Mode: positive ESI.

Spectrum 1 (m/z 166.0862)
56.0502:23;
59.0610:30;
81.0450:34;
83.0244:50;
83.0608:118;
84.0448:26;
93.0701:25;
103.0545:63 = C8H7+ (CH5NO2 lost);
107.0495:21;
107.0605:48;
109.0762:32;
120.0808:999 = C8H10N+ phenylalanine immonium;
121.0842:78;
122.0713:48;
123.0789:21;
123.0915:23;
124.0507:36;
124.0869:463;
125.0821:372;
131.0493:27;
148.0865:63;
166.0858:45 = C9H12NO2+ (precursor)
[M+H]+ of C9H11NO2, probably Phenylalanine, NC(Cc1ccccc1)C(=O)O. Likely class: Carboxylic acids and derivatives. RT 4.8 min.
Chance of each structure for C9H11NO2 [M+H]+: Phenylalanine, NC(Cc1ccccc1)C(=O)O (87%); none of these (13%)

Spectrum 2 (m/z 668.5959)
55.0550:63 = C4H7+;
56.0502:77 = C3H6N+;
57.0705:39;
60.0451:44 = C2H6NO+;
67.0548:97 = C5H7+;
69.0705:60 = C5H9+;
79.0547:60 = C6H7+;
81.0705:67 = C6H9+;
82.0656:232 = C5H8N+;
83.0858:37;
93.0703:53 = C7H9+;
95.0859:56 = C7H11+;
96.0811:56 = C6H10N+;
109.1012:26;
121.1010:21;
252.2680:115 = C17H34N+;
253.2705:29;
264.2681:999;
265.2715:259;
282.2785:171 = C18H36NO+;
283.2828:47;
292.2997:91 = C20H38N+;
630.6171:21;
648.6260:91;
649.6312:85;
650.6340:27;
668.5946:277 = C42H79NNaO3+ (precursor)
A weak lead: Cer 42:3;O2, C42H79NO3, [M+Na]+. A better scan would help confirm this. RT 4.8 min.

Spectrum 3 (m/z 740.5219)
55.0549:113 = C4H7+;
57.0706:218 = C4H9+;
60.0451:999 = C2H6NO+;
67.0548:276 = C5H7+;
69.0704:126 = C5H9+;
71.0861:163 = C5H11+;
79.0547:163 = C6H7+;
81.0703:253 = C6H9+;
83.0859:83 = C6H11+;
85.1016:67 = C6H13+;
86.0969:55 = C5H12N+;
91.0546:226 = C7H7+;
93.0702:133 = C7H9+;
95.0858:227 = C7H11+;
97.1017:59 = C7H13+;
105.0701:119 = C8H9+;
109.1013:77 = C8H13+;
119.0855:88 = C9H11+;
121.1013:57 = C9H13+;
133.1008:59 = C10H13+;
184.0731:175 = C5H15NO4P+;
290.2840:64 = C20H36N+;
308.2938:178;
313.2729:215 = C19H37O3+;
326.3046:148 = C20H40NO2+;
599.5023:486 = C39H67O4+ (C2H8NO4P lost);
600.5053:175;
601.5144:115
Ion formula probably C41H75NO8P+. RT 4.9 min.

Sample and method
Organism: Mus musculus
Instrument: Q Exactive Plus
Time: 17 days after infection
Health: acute Chagas disease
Method: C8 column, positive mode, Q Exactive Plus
Material: oesophagus
Treatment: infected, carnitine
Strain: C3H/HeJ
Project: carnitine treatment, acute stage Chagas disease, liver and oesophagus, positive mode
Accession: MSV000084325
